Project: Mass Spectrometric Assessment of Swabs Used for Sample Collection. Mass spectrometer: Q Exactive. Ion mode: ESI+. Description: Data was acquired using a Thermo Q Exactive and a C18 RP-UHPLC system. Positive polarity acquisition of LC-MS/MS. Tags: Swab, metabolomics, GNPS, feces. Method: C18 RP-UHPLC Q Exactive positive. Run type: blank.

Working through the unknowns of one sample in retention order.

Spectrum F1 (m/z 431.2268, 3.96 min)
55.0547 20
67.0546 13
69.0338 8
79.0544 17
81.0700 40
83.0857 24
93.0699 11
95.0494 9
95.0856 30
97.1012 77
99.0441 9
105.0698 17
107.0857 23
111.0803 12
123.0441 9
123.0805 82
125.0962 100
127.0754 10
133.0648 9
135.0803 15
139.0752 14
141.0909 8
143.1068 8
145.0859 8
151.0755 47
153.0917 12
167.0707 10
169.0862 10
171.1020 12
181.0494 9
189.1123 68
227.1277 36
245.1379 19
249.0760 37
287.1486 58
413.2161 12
Ion formula probably C21H35O9+.
Peak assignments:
55.0547 C4H7+
67.0546 C5H7+
69.0338 C4H5O+
79.0544 C6H7+
81.0700 C6H9+
83.0857 C6H11+
93.0699 C7H9+
95.0494 C6H7O+
95.0856 C7H11+
97.1012 C7H13+
99.0441 C5H7O2+
105.0698 C8H9+
107.0857 C8H11+
111.0803 C7H11O+
123.0441 C7H7O2+
127.0754 C7H11O2+
133.0648 C9H9O+
135.0803 C9H11O+
139.0752 C8H11O2+
141.0909 C8H13O2+
143.1068 C8H15O2+
145.0859 C7H13O3+
151.0755 C9H11O2+
153.0917 C9H13O2+
167.0707 C9H11O3+
169.0862 C9H13O3+
171.1020 C9H15O3+
181.0494 C9H9O4+
189.1123 C9H17O4+
227.1277 C12H19O4+
245.1379 C12H21O5+ (C9H14O4 lost)
287.1486 C14H23O6+ (C7H12O3 lost)
413.2161 C21H33O8+ (H2O lost)

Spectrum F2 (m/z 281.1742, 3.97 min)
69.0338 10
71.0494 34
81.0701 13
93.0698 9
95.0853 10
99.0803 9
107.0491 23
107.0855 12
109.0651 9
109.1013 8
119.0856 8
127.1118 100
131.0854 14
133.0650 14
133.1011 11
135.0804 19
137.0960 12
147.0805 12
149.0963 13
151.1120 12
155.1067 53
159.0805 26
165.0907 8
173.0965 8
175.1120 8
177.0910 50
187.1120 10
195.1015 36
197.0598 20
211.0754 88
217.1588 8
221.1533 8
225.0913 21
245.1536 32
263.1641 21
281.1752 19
C16H25O4+; most likely C16H24O4 as [M+H]+. No structure assigned. Estimated probability 0.82.
Peak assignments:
69.0338 C4H5O+
71.0494 C4H7O+
81.0701 C6H9+
93.0698 C7H9+ (C9H16O4 lost)
95.0853 C7H11+ (C9H14O4 lost)
99.0803 C6H11O+ (C10H14O3 lost)
107.0491 C7H7O+ (C9H18O3 lost)
107.0855 C8H11+ (C8H14O4 lost)
109.0651 C7H9O+ (C9H16O3 lost)
109.1013 C8H13+ (C8H12O4 lost)
119.0856 C9H11+ (C7H14O4 lost)
127.1118 C8H15O+ (C8H10O3 lost)
131.0854 C10H11+ (C6H14O4 lost)
133.0650 C9H9O+ (C7H16O3 lost)
135.0804 C9H11O+ (C7H14O3 lost)
137.0960 C9H13O+ (C7H12O3 lost)
147.0805 C10H11O+ (C6H14O3 lost)
149.0963 C10H13O+ (C6H12O3 lost)
151.1120 C10H15O+ (C6H10O3 lost)
155.1067 C9H15O2+ (C7H10O2 lost)
165.0907 C10H13O2+ (C6H12O2 lost)
175.1120 C12H15O+ (C4H10O3 lost)
177.0910 C11H13O2+ (C5H12O2 lost)
187.1120 C13H15O+ (C3H10O3 lost)
195.1015 C11H15O3+ (C5H10O lost)
217.1588 C15H21O+ (CH2O2 + H2O lost)
221.1533 C14H21O2+ (C2H4O2 lost)
245.1536 C16H21O2+ (2 H2O lost)
263.1641 C16H23O3+ (H2O lost)
281.1752 precursor

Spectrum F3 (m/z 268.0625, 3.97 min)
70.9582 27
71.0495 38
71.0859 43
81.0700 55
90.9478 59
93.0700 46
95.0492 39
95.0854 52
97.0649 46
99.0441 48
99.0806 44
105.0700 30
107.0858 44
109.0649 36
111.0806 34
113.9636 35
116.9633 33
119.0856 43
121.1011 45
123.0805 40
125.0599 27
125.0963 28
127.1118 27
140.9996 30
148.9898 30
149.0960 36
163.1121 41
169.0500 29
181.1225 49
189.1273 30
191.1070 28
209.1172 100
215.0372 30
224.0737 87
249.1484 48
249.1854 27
Precursor loses CO2 to 224.0737. Fragments with one fitting formula: 149.0960 C10H13O+, 125.0599 C7H9O2+, 119.0856 C9H11+, 111.0806 C7H11O+, 109.0649 C7H9O+, 107.0858 C8H11+, 105.0700 C8H9+, 99.0806 C6H11O+, 99.0441 C5H7O2+, 97.0649 C6H9O+, 95.0854 C7H11+, 95.0492 C6H7O+, 93.0700 C7H9+, 81.0700 C6H9+, 71.0859 C5H11+, 71.0495 C4H7O+. No confident formula. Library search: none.

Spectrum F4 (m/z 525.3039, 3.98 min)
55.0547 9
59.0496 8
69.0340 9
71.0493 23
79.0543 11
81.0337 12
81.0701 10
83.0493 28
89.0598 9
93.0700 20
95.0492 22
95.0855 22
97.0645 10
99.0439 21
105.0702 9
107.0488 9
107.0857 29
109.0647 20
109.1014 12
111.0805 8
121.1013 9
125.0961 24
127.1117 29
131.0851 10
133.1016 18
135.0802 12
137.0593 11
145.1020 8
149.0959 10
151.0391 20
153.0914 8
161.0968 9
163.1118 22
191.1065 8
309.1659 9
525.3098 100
Fragments with one fitting formula: 163.1118 C11H15O+, 153.0914 C9H13O2+, 149.0959 C10H13O+, 145.1020 C11H13+, 131.0851 C10H11+, 127.1117 C8H15O+, 111.0805 C7H11O+, 109.1014 C8H13+, 109.0647 C7H9O+, 107.0857 C8H11+, 105.0702 C8H9+, 99.0439 C5H7O2+, 95.0855 C7H11+, 95.0492 C6H7O+, 93.0700 C7H9+, 89.0598 C4H9O2+, 83.0493 C5H7O+, 81.0701 C6H9+, 81.0337 C5H5O+, 79.0543 C6H7+, 71.0493 C4H7O+, 69.0340 C4H5O+, 59.0496 C3H7O+, 55.0547 C4H7+. Possible markers: 89.0598 (polyethylene glycol unit). Candidate ion formulas, none certain: C28H45O9+ (score 0.42, explains 100%). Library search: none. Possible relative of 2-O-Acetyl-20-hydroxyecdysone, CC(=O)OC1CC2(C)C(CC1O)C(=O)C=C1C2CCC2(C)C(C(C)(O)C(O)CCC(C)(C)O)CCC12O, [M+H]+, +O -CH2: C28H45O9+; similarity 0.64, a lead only.

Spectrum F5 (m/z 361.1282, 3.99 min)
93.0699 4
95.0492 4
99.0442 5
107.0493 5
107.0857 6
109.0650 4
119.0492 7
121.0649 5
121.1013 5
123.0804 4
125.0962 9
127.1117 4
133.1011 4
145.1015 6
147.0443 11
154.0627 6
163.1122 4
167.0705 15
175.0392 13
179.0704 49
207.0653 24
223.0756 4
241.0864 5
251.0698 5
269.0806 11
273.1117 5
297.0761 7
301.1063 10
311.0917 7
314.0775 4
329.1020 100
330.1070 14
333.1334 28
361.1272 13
C19H21O7+; most likely C19H20O7 as [M+H]+. No structure assigned. Estimated probability 0.76.
Peak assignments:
93.0699 C7H9+
95.0492 C6H7O+
99.0442 C5H7O2+
107.0493 C7H7O+
107.0857 C8H11+
109.0650 C7H9O+
119.0492 C8H7O+
121.0649 C8H9O+
127.1117 C8H15O+
145.1015 C11H13+
147.0443 C9H7O2+
163.1122 C11H15O+ (C8H6O6 lost)
167.0705 C9H11O3+ (C10H10O4 lost)
175.0392 C10H7O3+ (C9H14O4 lost)
179.0704 C10H11O3+ (C9H10O4 lost)
207.0653 C11H11O4+ (C8H10O3 lost)
223.0756 C15H11O2+ (C4H10O5 lost)
241.0864 C15H13O3+ (C4H8O4 lost)
251.0698 C16H11O3+ (C3H10O4 lost)
269.0806 C16H13O4+ (C3H8O3 lost)
273.1117 C16H17O4+ (C3H4O3 lost)
297.0761 C17H13O5+ (C2H8O2 lost)
301.1063 C17H17O5+ (C2H4O2 lost)
311.0917 C18H15O5+ (CH6O2 lost)
329.1020 C18H17O6+ (CH4O lost)
333.1334 C18H21O6+ (CO lost)
361.1272 precursor

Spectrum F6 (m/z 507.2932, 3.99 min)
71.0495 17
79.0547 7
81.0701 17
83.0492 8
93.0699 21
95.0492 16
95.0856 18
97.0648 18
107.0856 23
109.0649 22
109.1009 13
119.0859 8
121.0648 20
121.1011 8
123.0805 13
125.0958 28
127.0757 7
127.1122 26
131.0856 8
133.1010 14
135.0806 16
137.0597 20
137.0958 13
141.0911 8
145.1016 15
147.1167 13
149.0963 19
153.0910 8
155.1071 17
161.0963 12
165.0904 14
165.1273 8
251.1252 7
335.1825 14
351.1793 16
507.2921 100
Fragments with one fitting formula: 165.1273 C11H17O+, 155.1071 C9H15O2+, 149.0963 C10H13O+, 147.1167 C11H15+, 145.1016 C11H13+, 141.0911 C8H13O2+, 135.0806 C9H11O+, 131.0856 C10H11+, 127.1122 C8H15O+, 127.0757 C7H11O2+, 121.0648 C8H9O+, 119.0859 C9H11+, 109.1009 C8H13+, 109.0649 C7H9O+, 107.0856 C8H11+, 97.0648 C6H9O+, 95.0856 C7H11+, 95.0492 C6H7O+, 93.0699 C7H9+, 83.0492 C5H7O+, 81.0701 C6H9+, 79.0547 C6H7+, 71.0495 C4H7O+. Candidate ion formulas, none certain: C28H43O8+ (score 0.20, explains 96%). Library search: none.

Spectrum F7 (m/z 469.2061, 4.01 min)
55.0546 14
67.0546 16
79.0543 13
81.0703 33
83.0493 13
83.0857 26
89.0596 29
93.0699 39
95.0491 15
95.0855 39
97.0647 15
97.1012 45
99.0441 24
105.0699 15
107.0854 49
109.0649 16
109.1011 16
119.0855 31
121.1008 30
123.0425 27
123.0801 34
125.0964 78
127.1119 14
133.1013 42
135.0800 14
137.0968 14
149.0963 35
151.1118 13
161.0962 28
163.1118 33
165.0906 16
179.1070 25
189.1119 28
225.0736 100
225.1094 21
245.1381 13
Fragments with one fitting formula: 163.1118 C11H15O+, 151.1118 C10H15O+, 149.0963 C10H13O+, 137.0968 C9H13O+, 127.1119 C8H15O+, 119.0855 C9H11+, 109.1011 C8H13+, 109.0649 C7H9O+, 107.0854 C8H11+, 105.0699 C8H9+, 99.0441 C5H7O2+, 97.1012 C7H13+, 97.0647 C6H9O+, 95.0855 C7H11+, 95.0491 C6H7O+, 93.0699 C7H9+, 89.0596 C4H9O2+, 83.0857 C6H11+, 83.0493 C5H7O+, 81.0703 C6H9+, 79.0543 C6H7+, 67.0546 C5H7+, 55.0546 C4H7+. Possible markers: 89.0596 (polyethylene glycol unit). No confident formula. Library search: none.

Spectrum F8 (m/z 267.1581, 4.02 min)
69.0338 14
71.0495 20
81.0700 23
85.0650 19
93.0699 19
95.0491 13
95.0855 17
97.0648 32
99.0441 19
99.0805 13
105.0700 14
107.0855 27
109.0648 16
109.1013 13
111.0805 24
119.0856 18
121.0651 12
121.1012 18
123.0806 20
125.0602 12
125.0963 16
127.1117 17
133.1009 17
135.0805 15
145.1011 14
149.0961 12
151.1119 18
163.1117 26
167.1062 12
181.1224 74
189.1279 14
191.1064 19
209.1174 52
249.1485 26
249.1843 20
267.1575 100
Precursor loses H2O to 249.1485. Candidate ion formulas, none certain: C15H23O4+ (score 0.89, explains 95%). Under C15H23O4+: main product ions: 249.1485 C15H21O3+, 209.1174 C12H17O3+, 191.1064 C12H15O2+, 189.1279 C13H17O+, 181.1224 C11H17O2+, 167.1062 C10H15O2+, 163.1117 C11H15O+, 151.1119 C10H15O+, 149.0961 C10H13O+, 145.1011 C11H13+, 135.0805 C9H11O+, 127.1117 C8H15O+, 125.0602 C7H9O2+, 121.0651 C8H9O+, 119.0856 C9H11+, 111.0805 C7H11O+, 109.1013 C8H13+, 109.0648 C7H9O+, 107.0855 C8H11+, 105.0700 C8H9+, 99.0805 C6H11O+, 99.0441 C5H7O2+, 97.0648 C6H9O+, 95.0855 C7H11+, 95.0491 C6H7O+, 93.0699 C7H9+, 85.0650 C5H9O+, 81.0700 C6H9+, 71.0495 C4H7O+, 69.0338 C4H5O+. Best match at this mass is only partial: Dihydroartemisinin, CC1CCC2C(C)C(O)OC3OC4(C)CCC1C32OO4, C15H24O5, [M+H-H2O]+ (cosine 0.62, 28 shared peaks).

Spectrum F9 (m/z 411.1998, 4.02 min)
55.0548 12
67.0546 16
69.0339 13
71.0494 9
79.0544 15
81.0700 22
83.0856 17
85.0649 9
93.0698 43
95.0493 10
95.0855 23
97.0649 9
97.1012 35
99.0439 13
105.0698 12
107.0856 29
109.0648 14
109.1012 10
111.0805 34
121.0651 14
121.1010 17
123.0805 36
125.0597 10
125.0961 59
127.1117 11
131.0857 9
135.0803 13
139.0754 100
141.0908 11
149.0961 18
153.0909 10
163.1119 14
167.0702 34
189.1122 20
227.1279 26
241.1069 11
Ion formula probably C21H31O8+. Estimated probability 0.81.
Peak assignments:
55.0548 C4H7+
67.0546 C5H7+
69.0339 C4H5O+
71.0494 C4H7O+
79.0544 C6H7+
81.0700 C6H9+
83.0856 C6H11+
85.0649 C5H9O+
93.0698 C7H9+
95.0493 C6H7O+
95.0855 C7H11+
97.0649 C6H9O+
97.1012 C7H13+
99.0439 C5H7O2+
105.0698 C8H9+
107.0856 C8H11+
109.0648 C7H9O+
109.1012 C8H13+
111.0805 C7H11O+
121.0651 C8H9O+
125.0597 C7H9O2+
127.1117 C8H15O+
131.0857 C10H11+
135.0803 C9H11O+
139.0754 C8H11O2+
141.0908 C8H13O2+
149.0961 C10H13O+
153.0909 C9H13O2+
163.1119 C11H15O+
167.0702 C9H11O3+
189.1122 C9H17O4+
227.1279 C12H19O4+ (C9H12O4 lost)
241.1069 C12H17O5+ (C9H14O3 lost)

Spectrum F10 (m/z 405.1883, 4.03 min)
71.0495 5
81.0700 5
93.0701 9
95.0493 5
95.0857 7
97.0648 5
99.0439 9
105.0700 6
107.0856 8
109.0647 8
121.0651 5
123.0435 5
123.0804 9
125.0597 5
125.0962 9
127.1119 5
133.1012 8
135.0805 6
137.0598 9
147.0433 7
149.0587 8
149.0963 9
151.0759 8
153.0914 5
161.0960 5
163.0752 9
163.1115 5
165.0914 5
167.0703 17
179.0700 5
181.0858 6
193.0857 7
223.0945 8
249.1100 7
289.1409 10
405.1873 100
Ion formula probably C20H30NaO7+. Estimated probability 0.84.
Peak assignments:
71.0495 C4H7O+
81.0700 C6H9+
93.0701 C7H9+
95.0493 C6H7O+
95.0857 C7H11+
97.0648 C6H9O+
99.0439 C5H7O2+
105.0700 C8H9+
107.0856 C8H11+
109.0647 C7H9O+
121.0651 C8H9O+
123.0435 C7H7O2+
125.0597 C7H9O2+
127.1119 C8H15O+
135.0805 C9H11O+
137.0598 C8H9O2+
147.0433 C9H7O2+
149.0963 C10H13O+
151.0759 C9H11O2+
153.0914 C9H13O2+
161.0960 C11H13O+
163.0752 C10H11O2+
163.1115 C11H15O+
165.0914 C10H13O2+
167.0703 C9H11O3+
179.0700 C10H11O3+
181.0858 C10H13O3+
193.0857 C11H13O3+
223.0945 C10H16NaO4+ (C10H14O3 lost)
249.1100 C12H18NaO4+ (C8H12O3 lost)
289.1409 C15H22NaO4+ (C5H8O3 lost)
405.1873 precursor

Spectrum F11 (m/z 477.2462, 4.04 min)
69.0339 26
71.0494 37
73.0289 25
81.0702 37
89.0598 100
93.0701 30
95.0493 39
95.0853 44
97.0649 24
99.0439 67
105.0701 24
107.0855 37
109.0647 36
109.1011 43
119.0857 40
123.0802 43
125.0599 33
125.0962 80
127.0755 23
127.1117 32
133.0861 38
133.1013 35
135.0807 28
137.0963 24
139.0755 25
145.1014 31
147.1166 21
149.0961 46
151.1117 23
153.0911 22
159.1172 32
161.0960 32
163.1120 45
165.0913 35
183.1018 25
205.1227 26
Fragments with one fitting formula: 163.1120 C11H15O+, 159.1172 C12H15+, 151.1117 C10H15O+, 149.0961 C10H13O+, 147.1166 C11H15+, 145.1014 C11H13+, 137.0963 C9H13O+, 135.0807 C9H11O+, 127.1117 C8H15O+, 127.0755 C7H11O2+, 125.0599 C7H9O2+, 119.0857 C9H11+, 109.1011 C8H13+, 109.0647 C7H9O+, 107.0855 C8H11+, 105.0701 C8H9+, 99.0439 C5H7O2+, 97.0649 C6H9O+, 95.0853 C7H11+, 95.0493 C6H7O+, 93.0701 C7H9+, 89.0598 C4H9O2+, 81.0702 C6H9+, 73.0289 C3H5O2+, 71.0494 C4H7O+, 69.0339 C4H5O+. Possible markers: 89.0598 (polyethylene glycol unit). Candidate ion formulas, none certain: C26H37O8+ (score 0.32, explains 100%). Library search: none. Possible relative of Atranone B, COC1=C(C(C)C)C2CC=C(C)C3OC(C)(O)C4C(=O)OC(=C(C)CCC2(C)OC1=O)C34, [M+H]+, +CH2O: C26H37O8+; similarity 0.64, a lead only.

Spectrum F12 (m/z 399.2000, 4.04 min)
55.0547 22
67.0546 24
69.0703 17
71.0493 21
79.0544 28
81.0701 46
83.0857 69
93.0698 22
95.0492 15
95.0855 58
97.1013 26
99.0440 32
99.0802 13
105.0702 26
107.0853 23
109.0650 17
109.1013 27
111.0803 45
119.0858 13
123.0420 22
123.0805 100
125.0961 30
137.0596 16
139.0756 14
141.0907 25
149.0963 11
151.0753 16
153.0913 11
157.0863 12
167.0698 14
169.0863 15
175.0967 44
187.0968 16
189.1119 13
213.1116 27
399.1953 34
Ion formula probably C20H31O8+. Estimated probability 0.78.
Peak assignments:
55.0547 C4H7+
67.0546 C5H7+
69.0703 C5H9+
71.0493 C4H7O+
79.0544 C6H7+
81.0701 C6H9+
83.0857 C6H11+
93.0698 C7H9+
95.0492 C6H7O+
95.0855 C7H11+
97.1013 C7H13+
99.0440 C5H7O2+
99.0802 C6H11O+
105.0702 C8H9+
107.0853 C8H11+
109.0650 C7H9O+
109.1013 C8H13+
111.0803 C7H11O+
119.0858 C9H11+
137.0596 C8H9O2+
139.0756 C8H11O2+
141.0907 C8H13O2+
149.0963 C10H13O+
151.0753 C9H11O2+
153.0913 C9H13O2+
157.0863 C8H13O3+
167.0698 C9H11O3+
169.0863 C9H13O3+
175.0967 C8H15O4+
187.0968 C9H15O4+
189.1119 C9H17O4+
213.1116 C11H17O4+ (C9H14O4 lost)

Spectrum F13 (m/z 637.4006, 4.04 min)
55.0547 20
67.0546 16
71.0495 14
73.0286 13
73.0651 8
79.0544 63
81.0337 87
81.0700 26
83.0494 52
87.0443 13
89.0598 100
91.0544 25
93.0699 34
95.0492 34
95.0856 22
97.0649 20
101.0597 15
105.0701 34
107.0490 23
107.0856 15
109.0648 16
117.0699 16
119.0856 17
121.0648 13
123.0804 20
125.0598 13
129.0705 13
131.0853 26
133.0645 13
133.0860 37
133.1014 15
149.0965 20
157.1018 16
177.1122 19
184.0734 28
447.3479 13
Fragments with one fitting formula: 157.1018 C12H13+, 149.0965 C10H13O+, 131.0853 C10H11+, 129.0705 C10H9+, 125.0598 C7H9O2+, 121.0648 C8H9O+, 119.0856 C9H11+, 117.0699 C9H9+, 109.0648 C7H9O+, 107.0856 C8H11+, 107.0490 C7H7O+, 105.0701 C8H9+, 101.0597 C5H9O2+, 97.0649 C6H9O+, 95.0856 C7H11+, 95.0492 C6H7O+, 93.0699 C7H9+, 91.0544 C7H7+, 89.0598 C4H9O2+, 87.0443 C4H7O2+, 83.0494 C5H7O+, 81.0700 C6H9+, 81.0337 C5H5O+, 79.0544 C6H7+, 73.0651 C4H9O+, 73.0286 C3H5O2+, 71.0495 C4H7O+, 67.0546 C5H7+, 55.0547 C4H7+. Possible markers: 91.0544 (benzyl or tropylium), 89.0598 (polyethylene glycol unit). No confident formula. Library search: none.

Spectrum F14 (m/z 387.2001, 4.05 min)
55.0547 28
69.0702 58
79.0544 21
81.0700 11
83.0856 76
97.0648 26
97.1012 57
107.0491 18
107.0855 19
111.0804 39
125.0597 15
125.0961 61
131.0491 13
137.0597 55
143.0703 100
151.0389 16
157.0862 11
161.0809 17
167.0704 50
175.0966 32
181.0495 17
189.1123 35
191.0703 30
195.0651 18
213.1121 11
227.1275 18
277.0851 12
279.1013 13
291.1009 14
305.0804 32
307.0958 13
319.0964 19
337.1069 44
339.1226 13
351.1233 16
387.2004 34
C19H31O8+; most likely C19H30O8 as [M+H]+. No structure assigned. Estimated probability 0.77.
Peak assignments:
55.0547 C4H7+
69.0702 C5H9+
79.0544 C6H7+
81.0700 C6H9+
83.0856 C6H11+
97.0648 C6H9O+
97.1012 C7H13+
107.0491 C7H7O+
107.0855 C8H11+
111.0804 C7H11O+
125.0597 C7H9O2+
131.0491 C9H7O+
137.0597 C8H9O2+
143.0703 C7H11O3+
151.0389 C8H7O3+
157.0862 C8H13O3+
161.0809 C7H13O4+
167.0704 C9H11O3+
175.0966 C8H15O4+
181.0495 C9H9O4+
189.1123 C9H17O4+ (C10H14O4 lost)
191.0703 C11H11O3+ (C8H20O5 lost)
195.0651 C10H11O4+ (C9H20O4 lost)
213.1121 C11H17O4+ (C8H14O4 lost)
227.1275 C12H19O4+ (C7H12O4 lost)
387.2004 precursor

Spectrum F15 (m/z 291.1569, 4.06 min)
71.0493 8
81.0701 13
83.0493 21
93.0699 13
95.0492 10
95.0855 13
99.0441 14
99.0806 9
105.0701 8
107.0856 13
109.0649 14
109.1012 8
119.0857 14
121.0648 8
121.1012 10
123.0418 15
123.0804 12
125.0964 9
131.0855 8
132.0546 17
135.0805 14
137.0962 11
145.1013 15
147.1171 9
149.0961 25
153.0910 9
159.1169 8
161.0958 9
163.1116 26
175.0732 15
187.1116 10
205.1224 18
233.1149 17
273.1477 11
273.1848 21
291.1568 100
Ion formula probably C15H24NaO4+. Estimated probability 0.54.
Peak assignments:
71.0493 C4H7O+
81.0701 C6H9+
83.0493 C5H7O+
93.0699 C7H9+ (C8H15NaO4 lost)
95.0492 C6H7O+ (C9H17NaO3 lost)
95.0855 C7H11+ (C8H13NaO4 lost)
99.0441 C5H7O2+ (C10H17NaO2 lost)
99.0806 C6H11O+ (C9H13NaO3 lost)
105.0701 C8H9+ (C7H15NaO4 lost)
107.0856 C8H11+ (C7H13NaO4 lost)
109.0649 C7H9O+ (C8H15NaO3 lost)
109.1012 C8H13+ (C7H11NaO4 lost)
119.0857 C9H11+ (C6H13NaO4 lost)
121.0648 C8H9O+ (C7H15NaO3 lost)
123.0418 C5H8NaO2+ (C10H16O2 lost)
131.0855 C10H11+ (C5H13NaO4 lost)
135.0805 C9H11O+ (C6H13NaO3 lost)
137.0962 C9H13O+ (C6H11NaO3 lost)
145.1013 C11H13+ (C4H11NaO4 lost)
147.1171 C11H15+ (C4H9NaO4 lost)
149.0961 C10H13O+ (C5H11NaO3 lost)
153.0910 C9H13O2+ (C6H11NaO2 lost)
159.1169 C12H15+ (C3H9NaO4 lost)
161.0958 C11H13O+ (C4H11NaO3 lost)
163.1116 C11H15O+ (C4H9NaO3 lost)
175.0732 C9H12NaO2+ (C6H12O2 lost)
187.1116 C13H15O+ (C2H9NaO3 lost)
205.1224 C13H17O2+ (C2H7NaO2 lost)
233.1149 C12H18NaO3+ (C3H6O lost)
291.1568 precursor
